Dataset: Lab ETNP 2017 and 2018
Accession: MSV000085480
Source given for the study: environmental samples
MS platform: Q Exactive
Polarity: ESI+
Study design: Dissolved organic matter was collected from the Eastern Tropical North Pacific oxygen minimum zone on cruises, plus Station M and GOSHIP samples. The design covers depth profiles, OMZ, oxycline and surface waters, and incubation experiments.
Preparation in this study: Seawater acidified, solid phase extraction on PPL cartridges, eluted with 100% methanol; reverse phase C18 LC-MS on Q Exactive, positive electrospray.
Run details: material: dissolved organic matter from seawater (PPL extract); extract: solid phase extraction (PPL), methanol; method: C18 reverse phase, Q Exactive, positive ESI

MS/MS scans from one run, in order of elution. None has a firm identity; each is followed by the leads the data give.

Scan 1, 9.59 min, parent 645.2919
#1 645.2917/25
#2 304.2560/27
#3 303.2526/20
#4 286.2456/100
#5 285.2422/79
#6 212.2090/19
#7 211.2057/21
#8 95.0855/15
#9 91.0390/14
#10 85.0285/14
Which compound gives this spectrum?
Small ions: 95.0855 C7H11+, 91.0390 C3H7O3+, 85.0285 C4H5O2+. Formula: undetermined. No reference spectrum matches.

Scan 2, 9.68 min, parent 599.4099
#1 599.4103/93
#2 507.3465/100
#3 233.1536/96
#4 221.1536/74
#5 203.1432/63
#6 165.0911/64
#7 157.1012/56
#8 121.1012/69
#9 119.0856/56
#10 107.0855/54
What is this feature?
Tentative formulas, best first: C40H55O4+ 0.82. The first would be C40H54O4 as [M+H]+. Assuming C40H55O4+: main product ions: 507.3465 C33H47O4+, 233.1536 C15H21O2+, 221.1536 C14H21O2+, 203.1432 C14H19O+, 165.0911 C10H13O2+, 157.1012 C12H13+, 121.1012 C9H13+, 119.0856 C9H11+, 107.0855 C8H11+. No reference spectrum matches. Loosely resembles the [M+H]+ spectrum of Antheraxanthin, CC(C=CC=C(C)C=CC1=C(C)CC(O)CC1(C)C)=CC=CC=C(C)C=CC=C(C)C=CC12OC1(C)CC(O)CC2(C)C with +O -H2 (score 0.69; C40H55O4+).

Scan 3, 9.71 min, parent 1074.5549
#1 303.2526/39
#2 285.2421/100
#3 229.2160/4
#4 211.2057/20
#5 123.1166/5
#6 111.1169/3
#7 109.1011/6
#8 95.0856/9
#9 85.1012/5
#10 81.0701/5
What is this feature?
Likely the lipid SQMG 14:0 (C23H44O11S, [2M+NH4]+). Another ion of the same compound would help confirm this.
Assigned peaks: m/z 303.2526 C17H35O4+ | m/z 285.2421 C17H33O3+ | m/z 229.2160 C14H29O2+ | m/z 211.2057 C14H27O+ | m/z 123.1166 C9H15+ | m/z 109.1011 C8H13+ | m/z 95.0856 C7H11+ | m/z 85.1012 C6H13+ | m/z 81.0701 C6H9+

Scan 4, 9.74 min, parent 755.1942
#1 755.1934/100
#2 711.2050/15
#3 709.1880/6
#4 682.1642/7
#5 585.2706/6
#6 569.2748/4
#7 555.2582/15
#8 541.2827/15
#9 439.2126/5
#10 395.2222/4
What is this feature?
Losses from the precursor: CO2 to 711.2050, CH2O2 to 709.1880. Formula: undetermined. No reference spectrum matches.

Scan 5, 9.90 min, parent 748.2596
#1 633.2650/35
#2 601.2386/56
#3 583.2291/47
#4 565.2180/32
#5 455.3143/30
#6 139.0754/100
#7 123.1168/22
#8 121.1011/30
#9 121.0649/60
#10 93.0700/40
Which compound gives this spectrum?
Small ions: 139.0754 C8H11O2+, 123.1168 C9H15+, 121.1011 C9H13+, 121.0649 C8H9O+, 93.0700 C7H9+. Formula: undetermined. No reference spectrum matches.

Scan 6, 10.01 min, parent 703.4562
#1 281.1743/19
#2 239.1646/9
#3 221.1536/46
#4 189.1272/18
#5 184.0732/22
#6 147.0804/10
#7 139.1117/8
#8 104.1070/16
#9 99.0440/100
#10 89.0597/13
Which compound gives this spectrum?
Small ions: 139.1117 C9H15O+, 104.1070 C5H14NO+, 99.0440 C5H7O2+, 89.0597 C4H9O2+. Possible markers: 104.1070 (choline). Formula: undetermined. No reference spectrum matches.

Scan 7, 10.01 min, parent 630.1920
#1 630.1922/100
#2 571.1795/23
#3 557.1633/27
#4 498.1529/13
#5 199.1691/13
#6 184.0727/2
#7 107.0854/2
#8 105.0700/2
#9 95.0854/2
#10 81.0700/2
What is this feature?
Small ions: 107.0854 C8H11+, 105.0700 C8H9+, 95.0854 C7H11+, 81.0700 C6H9+. Formula: undetermined. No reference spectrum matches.

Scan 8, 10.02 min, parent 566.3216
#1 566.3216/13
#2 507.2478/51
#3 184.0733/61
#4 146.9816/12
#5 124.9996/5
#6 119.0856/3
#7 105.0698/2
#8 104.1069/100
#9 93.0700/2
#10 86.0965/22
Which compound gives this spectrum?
Likely formula C28H50NO7P ([M+Na]+, ion C28H50NNaO7P+).
Assigned peaks: m/z 566.3216 C28H50NNaO7P+ precursor | m/z 507.2478 C25H41NaO7P+ (C3H9N lost) | m/z 146.9816 C2H5NaO4P+ | m/z 104.1069 C5H14NO+ | m/z 86.0965 C5H12N+

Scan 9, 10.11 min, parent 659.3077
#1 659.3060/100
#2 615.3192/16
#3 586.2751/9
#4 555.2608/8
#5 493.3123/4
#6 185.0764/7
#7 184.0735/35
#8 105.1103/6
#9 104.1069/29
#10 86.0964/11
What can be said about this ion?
Losses from the precursor: CO2 to 615.3192. Small ions: 104.1069 C5H14NO+, 86.0964 C5H12N+. Possible markers: 104.1069 (choline). Formula: undetermined. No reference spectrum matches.

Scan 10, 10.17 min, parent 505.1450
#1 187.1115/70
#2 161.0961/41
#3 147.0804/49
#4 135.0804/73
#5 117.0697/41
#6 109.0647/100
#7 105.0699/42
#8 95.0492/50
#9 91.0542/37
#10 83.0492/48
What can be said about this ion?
Small ions: 135.0804 C9H11O+, 117.0697 C9H9+, 109.0647 C7H9O+, 105.0699 C8H9+, 95.0492 C6H7O+, 91.0542 C7H7+, 83.0492 C5H7O+. Possible markers: 91.0542 (benzyl or tropylium). Formula: undetermined. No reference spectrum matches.

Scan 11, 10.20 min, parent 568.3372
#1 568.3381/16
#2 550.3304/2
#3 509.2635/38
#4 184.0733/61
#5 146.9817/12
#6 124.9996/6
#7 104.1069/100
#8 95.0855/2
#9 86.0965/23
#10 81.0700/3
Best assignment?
Likely formula C28H52NO7P ([M+Na]+, ion C28H52NNaO7P+). Likely class: Glycerophospholipids.
Assigned peaks: m/z 568.3381 C28H52NNaO7P+ precursor | m/z 509.2635 C25H43NaO7P+ (C3H9N lost) | m/z 146.9817 C2H5NaO4P+ | m/z 104.1069 C5H14NO+ | m/z 86.0965 C5H12N+

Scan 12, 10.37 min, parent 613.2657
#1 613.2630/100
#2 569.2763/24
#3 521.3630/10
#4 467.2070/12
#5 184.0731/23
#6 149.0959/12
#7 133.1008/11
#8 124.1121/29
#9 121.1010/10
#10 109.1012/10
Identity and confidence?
Losses from the precursor: CO2 to 569.2763, C6H10O4 to 467.2070. Small ions: 149.0959 C10H13O+, 133.1008 C10H13+, 124.1121 C8H14N+, 121.1010 C9H13+, 109.1012 C8H13+. Tentative formulas, best first: C34H37N4O7+ 0.16. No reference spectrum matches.

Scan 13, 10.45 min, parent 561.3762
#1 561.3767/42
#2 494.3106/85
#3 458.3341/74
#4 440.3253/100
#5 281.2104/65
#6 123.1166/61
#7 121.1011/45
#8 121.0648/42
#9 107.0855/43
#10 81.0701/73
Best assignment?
Likely formula C31H54O7 ([M+Na]+, ion C31H54NaO7+). Another ion of the same compound would help confirm this.
Assigned peaks: m/z 561.3767 C31H54NaO7+ precursor | m/z 440.3253 C27H45NaO3+• | m/z 281.2104 C17H29O3+ | m/z 123.1166 C9H15+ | m/z 121.1011 C9H13+ | m/z 121.0648 C8H9O+ | m/z 107.0855 C8H11+ | m/z 81.0701 C6H9+

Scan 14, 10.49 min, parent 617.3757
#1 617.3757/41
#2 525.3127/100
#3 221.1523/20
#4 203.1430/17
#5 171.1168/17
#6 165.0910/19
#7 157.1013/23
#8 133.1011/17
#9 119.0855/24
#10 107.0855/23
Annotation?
Small ions: 171.1168 C13H15+, 157.1013 C12H13+, 133.1011 C10H13+, 119.0855 C9H11+, 107.0855 C8H11+. Tentative formulas, best first: C29H53N4O10+ 0.20. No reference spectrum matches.

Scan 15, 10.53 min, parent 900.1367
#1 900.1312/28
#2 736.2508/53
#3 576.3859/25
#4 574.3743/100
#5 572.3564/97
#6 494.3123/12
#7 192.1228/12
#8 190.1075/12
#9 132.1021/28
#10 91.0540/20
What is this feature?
Small ions: 132.1021 C6H14NO2+, 91.0540 C7H7+. Possible markers: 91.0540 (benzyl or tropylium). Formula: undetermined. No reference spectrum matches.

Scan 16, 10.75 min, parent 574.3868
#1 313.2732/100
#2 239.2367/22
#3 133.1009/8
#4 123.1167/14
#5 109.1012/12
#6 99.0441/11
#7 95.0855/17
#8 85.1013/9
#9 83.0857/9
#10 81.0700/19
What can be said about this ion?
Tentative formulas, best first: C30H57NO7P+ 0.85. The first would be C30H56NO7P as [M+H]+. Assuming C30H57NO7P+: assigned ions: 313.2732 C19H37O3+, 239.2367 C16H31O+, 133.1009 C10H13+, 123.1167 C9H15+, 109.1012 C8H13+, 99.0441 C5H7O2+, 95.0855 C7H11+, 85.1013 C6H13+, 83.0857 C6H11+, 81.0700 C6H9+. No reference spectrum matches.

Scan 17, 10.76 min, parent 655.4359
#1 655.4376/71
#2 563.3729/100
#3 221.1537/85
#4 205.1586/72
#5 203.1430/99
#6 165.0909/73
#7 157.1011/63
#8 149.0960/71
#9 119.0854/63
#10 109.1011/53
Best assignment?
Ion formula probably C43H59O5+.
Assigned peaks: m/z 655.4376 C43H59O5+ precursor | m/z 563.3729 C36H51O5+ (C7H8 lost) | m/z 221.1537 C14H21O2+ | m/z 205.1586 C14H21O+ | m/z 203.1430 C14H19O+ | m/z 165.0909 C10H13O2+ | m/z 157.1011 C12H13+ | m/z 149.0960 C10H13O+ | m/z 119.0854 C9H11+ | m/z 109.1011 C8H13+

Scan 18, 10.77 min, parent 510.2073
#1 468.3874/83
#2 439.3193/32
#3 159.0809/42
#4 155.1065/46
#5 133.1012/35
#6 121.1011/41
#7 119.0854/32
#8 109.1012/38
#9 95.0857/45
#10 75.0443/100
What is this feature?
Small ions: 155.1065 C9H15O2+, 133.1012 C10H13+, 121.1011 C9H13+, 119.0854 C9H11+, 109.1012 C8H13+, 95.0857 C7H11+, 75.0443 C3H7O2+. Formula: undetermined. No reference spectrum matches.

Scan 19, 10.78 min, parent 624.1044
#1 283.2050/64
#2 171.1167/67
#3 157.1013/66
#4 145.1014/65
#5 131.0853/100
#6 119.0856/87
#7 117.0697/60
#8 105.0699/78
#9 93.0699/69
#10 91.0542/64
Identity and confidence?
Tentative formulas, best first: C22H26NO20+ 0.74. Assuming C22H26NO20+: fragment formulas: 171.1167 C13H15+, 157.1013 C12H13+, 145.1014 C11H13+, 131.0853 C10H11+, 119.0856 C9H11+, 117.0697 C9H9+, 105.0699 C8H9+, 93.0699 C7H9+, 91.0542 C7H7+. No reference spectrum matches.

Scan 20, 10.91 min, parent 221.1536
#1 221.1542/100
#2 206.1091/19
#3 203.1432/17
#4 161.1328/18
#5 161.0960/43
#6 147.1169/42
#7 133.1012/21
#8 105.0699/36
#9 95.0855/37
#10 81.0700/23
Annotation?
Likely formula C14H20O2 ([M+H]+, ion C14H21O2+).
Assigned peaks: m/z 221.1542 C14H21O2+ precursor | m/z 203.1432 C14H19O+ (H2O lost) | m/z 161.1328 C12H17+ (C2H4O2 lost) | m/z 161.0960 C11H13O+ (C3H8O lost) | m/z 147.1169 C11H15+ (C3H6O2 lost) | m/z 133.1012 C10H13+ (C4H8O2 lost) | m/z 105.0699 C8H9+ (C6H12O2 lost) | m/z 95.0855 C7H11+ (C7H10O2 lost) | m/z 81.0700 C6H9+ (C8H12O2 lost)

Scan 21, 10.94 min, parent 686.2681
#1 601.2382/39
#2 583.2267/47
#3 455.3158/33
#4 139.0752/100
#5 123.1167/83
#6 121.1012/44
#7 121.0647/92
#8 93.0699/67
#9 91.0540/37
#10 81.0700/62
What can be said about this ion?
Small ions: 123.1167 C9H15+, 121.1012 C9H13+, 121.0647 C8H9O+, 93.0699 C7H9+, 91.0540 C7H7+, 81.0700 C6H9+. Possible markers: 91.0540 (benzyl or tropylium). Tentative formulas, best first: C31H44NO16+ 0.14. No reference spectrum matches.

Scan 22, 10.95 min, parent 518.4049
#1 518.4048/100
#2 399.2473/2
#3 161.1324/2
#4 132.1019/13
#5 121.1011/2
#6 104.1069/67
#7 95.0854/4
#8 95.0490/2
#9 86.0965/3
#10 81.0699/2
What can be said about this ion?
Tentatively LDGCC 18:0, CCCCCCCCCCCCCCCCCC(=O)OCC(O)COC(OCC[N+](C)(C)C)C(=O)[O-] or a related isomer (C28H55NO7, [M+H]+).
Assigned peaks: m/z 518.4048 C28H56NO7+ precursor | m/z 132.1019 C6H14NO2+ | m/z 104.1069 C5H14NO+ | m/z 95.0854 C7H11+ | m/z 86.0965 C5H12N+
Possible structures for C28H55NO7 [M+H]+ (probability): 0.59 LDGCC 18:0, CCCCCCCCCCCCCCCCCC(=O)OCC(O)COC(OCC[N+](C)(C)C)C(=O)[O-] | 0.41 something else

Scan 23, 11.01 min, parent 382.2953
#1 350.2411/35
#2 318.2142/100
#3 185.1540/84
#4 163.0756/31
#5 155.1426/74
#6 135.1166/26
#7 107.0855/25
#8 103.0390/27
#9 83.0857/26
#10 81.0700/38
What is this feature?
Ion formula probably C22H40NO4+.
Assigned peaks: m/z 185.1540 C11H21O2+ (C11H19NO2 lost) | m/z 163.0756 C10H11O2+ | m/z 155.1426 C10H19O+ | m/z 135.1166 C10H15+ | m/z 107.0855 C8H11+ | m/z 103.0390 C4H7O3+ | m/z 83.0857 C6H11+ | m/z 81.0700 C6H9+

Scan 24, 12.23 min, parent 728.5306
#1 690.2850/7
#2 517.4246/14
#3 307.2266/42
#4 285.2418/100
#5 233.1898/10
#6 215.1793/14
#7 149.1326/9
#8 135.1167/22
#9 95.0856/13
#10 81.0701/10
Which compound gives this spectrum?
Tentative formulas, best first: C40H74NO10+ 0.87. Assuming C40H74NO10+: assigned ions: 517.4246 C33H57O4+, 307.2266 C19H31O3+, 285.2418 C17H33O3+, 233.1898 C16H25O+, 215.1793 C16H23+, 149.1326 C11H17+, 135.1167 C10H15+, 95.0856 C7H11+, 81.0701 C6H9+. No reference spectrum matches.

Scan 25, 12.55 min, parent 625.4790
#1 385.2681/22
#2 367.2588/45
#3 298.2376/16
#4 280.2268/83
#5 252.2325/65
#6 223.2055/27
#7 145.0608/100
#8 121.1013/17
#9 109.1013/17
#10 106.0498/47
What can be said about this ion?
Likely formula C35H64N2O7 ([M+H]+, ion C35H65N2O7+). Likely class: Carboxylic acids and derivatives.
Assigned peaks: m/z 385.2681 C20H37N2O5+ | m/z 367.2588 C20H35N2O4+ | m/z 298.2376 C17H32NO3+ | m/z 280.2268 C17H30NO2+ | m/z 252.2325 C16H30NO+ | m/z 223.2055 C15H27O+ | m/z 145.0608 C5H9N2O3+ | m/z 121.1013 C9H13+ | m/z 109.1013 C8H13+ | m/z 106.0498 C3H8NO3+
Possible structures for C35H64N2O7 [M+H]+ (probability): 0.06 CC(C)CCCCCCCC=CCCC(=O)OC(CCCCCCCCCC(C)C)CC(=O)NCC(=O)NC(CO)C(=O)O (in silico) | 0.05 CCCCCC=CCCCCCCCC(=O)OC(CCCCCCC)CCCCCCC(=O)NCC(=O)NC(CO)C(=O)O | 0.89 something else

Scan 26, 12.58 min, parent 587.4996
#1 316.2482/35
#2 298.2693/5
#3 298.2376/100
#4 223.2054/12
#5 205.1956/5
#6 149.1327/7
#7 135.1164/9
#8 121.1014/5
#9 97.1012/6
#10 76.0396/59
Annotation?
Tentative formulas, best first: C33H67N2O6+ 0.89. Assuming C33H67N2O6+: fragment formulas: 316.2482 C17H34NO4+, 298.2376 C17H32NO3+, 223.2054 C15H27O+, 205.1956 C15H25+, 149.1327 C11H17+, 135.1164 C10H15+, 121.1014 C9H13+, 97.1012 C7H13+, 76.0396 C2H6NO2+. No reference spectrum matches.

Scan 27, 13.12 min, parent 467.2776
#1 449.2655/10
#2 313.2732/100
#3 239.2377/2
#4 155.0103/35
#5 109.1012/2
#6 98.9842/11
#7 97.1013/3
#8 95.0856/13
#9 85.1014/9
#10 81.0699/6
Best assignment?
Ion formula probably C22H44O8P+. Likely class: Glycerophospholipids.
Assigned peaks: m/z 449.2655 C22H42O7P+ (H2O lost) | m/z 313.2732 C19H37O3+ (C3H7O5P lost) | m/z 155.0103 C3H8O5P+ | m/z 98.9842 H4O4P+ | m/z 95.0856 C7H11+ | m/z 85.1014 C6H13+ | m/z 81.0699 C6H9+

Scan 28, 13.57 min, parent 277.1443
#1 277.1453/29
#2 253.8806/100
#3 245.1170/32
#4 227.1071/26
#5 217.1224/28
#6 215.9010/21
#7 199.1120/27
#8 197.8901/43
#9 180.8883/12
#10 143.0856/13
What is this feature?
The ion is C16H21O4+.
